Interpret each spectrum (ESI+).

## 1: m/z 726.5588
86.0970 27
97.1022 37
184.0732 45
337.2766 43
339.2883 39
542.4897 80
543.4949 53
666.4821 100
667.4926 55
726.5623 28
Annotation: Fragments with one fitting formula: 86.0970 C5H12N+. No formula scored well. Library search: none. Observed at 539 s.

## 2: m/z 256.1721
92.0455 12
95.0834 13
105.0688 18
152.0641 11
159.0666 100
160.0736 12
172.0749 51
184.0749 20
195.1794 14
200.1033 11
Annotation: No formula scored well. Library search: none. Observed at 349 s.

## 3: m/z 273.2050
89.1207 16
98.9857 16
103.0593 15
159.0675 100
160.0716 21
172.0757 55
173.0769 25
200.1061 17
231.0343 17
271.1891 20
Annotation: No formula scored well. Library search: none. Observed at 378 s.

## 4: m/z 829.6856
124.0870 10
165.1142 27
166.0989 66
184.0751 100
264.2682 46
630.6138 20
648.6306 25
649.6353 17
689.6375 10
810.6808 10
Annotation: No formula scored well. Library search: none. Observed at 662 s.

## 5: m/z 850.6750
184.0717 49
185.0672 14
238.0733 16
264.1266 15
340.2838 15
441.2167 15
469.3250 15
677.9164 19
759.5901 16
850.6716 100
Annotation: Best ion formula, uncertain: C50H93NO7P+. This scan alone may not settle the call. Observed at 671 s.

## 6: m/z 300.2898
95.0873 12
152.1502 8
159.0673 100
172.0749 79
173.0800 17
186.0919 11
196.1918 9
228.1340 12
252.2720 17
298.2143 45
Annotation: The ion is C18H38NO2+. Much of the strong signal is not assigned to this ion. Observed at 392 s.

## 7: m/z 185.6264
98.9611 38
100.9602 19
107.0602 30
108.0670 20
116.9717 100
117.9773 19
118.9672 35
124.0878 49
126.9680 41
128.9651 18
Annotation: No formula scored well. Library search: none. Observed at 803 s.

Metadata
Species named by the depositors: Pseudomonas aeruginosa group
Instrument: maXis
Setting: pH 7
Health: cystic fibrosis
Material: sputum culture in artificial CF medium
Study: WinCF pH Experiments
Keywords: cystic fibrosis
